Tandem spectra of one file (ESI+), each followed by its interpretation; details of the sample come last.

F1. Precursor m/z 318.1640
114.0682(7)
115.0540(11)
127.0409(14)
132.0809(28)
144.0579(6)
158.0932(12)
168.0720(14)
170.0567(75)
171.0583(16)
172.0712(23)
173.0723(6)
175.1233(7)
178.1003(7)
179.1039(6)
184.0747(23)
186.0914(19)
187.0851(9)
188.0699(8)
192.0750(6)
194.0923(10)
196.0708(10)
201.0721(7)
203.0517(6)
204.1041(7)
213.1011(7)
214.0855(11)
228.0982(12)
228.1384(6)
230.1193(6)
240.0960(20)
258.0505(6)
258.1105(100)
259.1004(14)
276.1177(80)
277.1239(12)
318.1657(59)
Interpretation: Precursor loses C3H6 to 276.1177. Low-mass fragments fit 172.0712 C6H10N3O3+, 132.0809 C9H10N+. Formula: undetermined. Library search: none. Eluted at 0.6 min.

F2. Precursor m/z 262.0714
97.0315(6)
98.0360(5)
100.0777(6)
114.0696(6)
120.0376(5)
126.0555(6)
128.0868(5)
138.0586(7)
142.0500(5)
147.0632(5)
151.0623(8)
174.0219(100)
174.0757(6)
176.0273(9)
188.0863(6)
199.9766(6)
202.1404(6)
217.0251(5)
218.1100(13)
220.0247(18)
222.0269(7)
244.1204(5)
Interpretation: Precursor loses C3H6 to 220.0247. Low-mass fragments fit 142.0500 C6H8NO3+. Formula: undetermined. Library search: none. Eluted at 0.6 min.

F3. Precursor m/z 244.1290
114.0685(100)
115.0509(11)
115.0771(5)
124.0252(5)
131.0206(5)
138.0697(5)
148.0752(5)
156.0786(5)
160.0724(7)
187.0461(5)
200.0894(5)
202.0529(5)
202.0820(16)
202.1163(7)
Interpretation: Precursor loses C3H6 to 202.0820. Tentative formulas, best first: C10H18N3O4+ (score 0.67, explains 63%). The first would be C10H17N3O4 as [M+H]+. Assuming C10H18N3O4+: assigned ions: 202.0820 C7H12N3O4+, 160.0724 C5H10N3O3+, 148.0752 C9H10NO+, 115.0509 C4H7N2O2+. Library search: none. Eluted at 1.1 min.

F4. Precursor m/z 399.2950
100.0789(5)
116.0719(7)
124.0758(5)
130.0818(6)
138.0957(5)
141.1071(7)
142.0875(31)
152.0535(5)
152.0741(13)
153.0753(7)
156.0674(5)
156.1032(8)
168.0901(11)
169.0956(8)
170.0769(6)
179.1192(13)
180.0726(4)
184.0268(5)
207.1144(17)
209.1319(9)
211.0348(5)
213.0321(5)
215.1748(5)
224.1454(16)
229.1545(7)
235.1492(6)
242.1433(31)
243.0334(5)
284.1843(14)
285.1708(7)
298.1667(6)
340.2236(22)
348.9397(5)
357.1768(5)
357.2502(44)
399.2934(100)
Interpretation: Precursor loses C3H6 to 357.2502, C3H9N to 340.2236. Low-mass fragments fit 156.1032 C8H14NO2+, 142.0875 C7H12NO2+, 116.0719 C5H10NO2+. Formula: undetermined. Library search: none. Eluted at 3.5 min.

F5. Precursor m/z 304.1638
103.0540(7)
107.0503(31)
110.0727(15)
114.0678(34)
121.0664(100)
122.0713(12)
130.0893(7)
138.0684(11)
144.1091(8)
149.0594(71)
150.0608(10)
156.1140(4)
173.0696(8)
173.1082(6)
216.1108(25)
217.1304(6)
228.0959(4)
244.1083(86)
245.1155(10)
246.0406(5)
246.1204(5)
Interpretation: Low-mass fragments fit 107.0503 C7H7O+, 103.0540 C8H7+. Formula: undetermined. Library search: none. Eluted at 3.6 min.

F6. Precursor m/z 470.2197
105.0738(9) = C5H13S+
121.0642(23) = C8H9O+
126.0223(16) = C2H8NO3S+
133.0638(10)
145.0937(9)
147.0849(14) = C7H15OS+
157.1034(12)
159.0822(11)
161.0954(21) = C11H13O+
173.1065(10)
173.1327(12) = C13H17+
177.1234(12)
183.1182(10) = C14H15+
185.0954(15) = C13H13O+
185.1344(14) = C14H17+
187.1114(25) = C13H15O+
197.0998(10) = C11H17OS+
201.1271(12) = C14H17O+
207.1213(9) = C13H19S+
209.1302(11)
211.1456(10)
213.1312(11) = C12H21OS+
235.1485(11) = C18H19+
258.0695(8)
263.1740(13)
267.1815(11) = C12H27O6+
281.1919(51)
282.1929(13)
291.1695(24)
299.2026(9)
309.1837(100) = C21H25O2+
310.1876(35)
316.1464(9)
327.1897(16)
434.2012(13) = C23H32NO5S+ (loss of 2 H2O)
452.2176(11)
Interpretation: Ion formula probably C23H36NO7S+. Eluted at 3.7 min.

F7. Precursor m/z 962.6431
104.1099(29)
184.0733(9)
337.2740(9)
338.2860(5) = C24H36N+
481.2354(4)
483.1746(5)
483.2421(46)
484.2420(11)
521.3342(4)
524.2752(4)
542.3192(100) = C28H45N3NaO6+
543.3263(28)
544.2672(16)
544.3390(13)
545.3458(5)
Interpretation: Ion formula probably C54H89N3NaO10+. This ion alone may not settle the call. Eluted at 5.8 min.

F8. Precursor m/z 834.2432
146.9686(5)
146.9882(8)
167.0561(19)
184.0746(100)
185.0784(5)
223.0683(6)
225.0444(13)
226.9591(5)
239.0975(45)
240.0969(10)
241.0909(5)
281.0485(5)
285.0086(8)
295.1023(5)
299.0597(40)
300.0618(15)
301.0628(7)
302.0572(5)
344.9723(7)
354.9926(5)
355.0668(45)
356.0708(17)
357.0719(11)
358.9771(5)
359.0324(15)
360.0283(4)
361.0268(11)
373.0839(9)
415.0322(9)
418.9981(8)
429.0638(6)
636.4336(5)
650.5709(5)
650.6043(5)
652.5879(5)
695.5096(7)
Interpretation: Reads as siloxane background ion. Eluted at 7.8 min.

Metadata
Source given for the study: animalia
Mass spectrometer: maXis
Preparation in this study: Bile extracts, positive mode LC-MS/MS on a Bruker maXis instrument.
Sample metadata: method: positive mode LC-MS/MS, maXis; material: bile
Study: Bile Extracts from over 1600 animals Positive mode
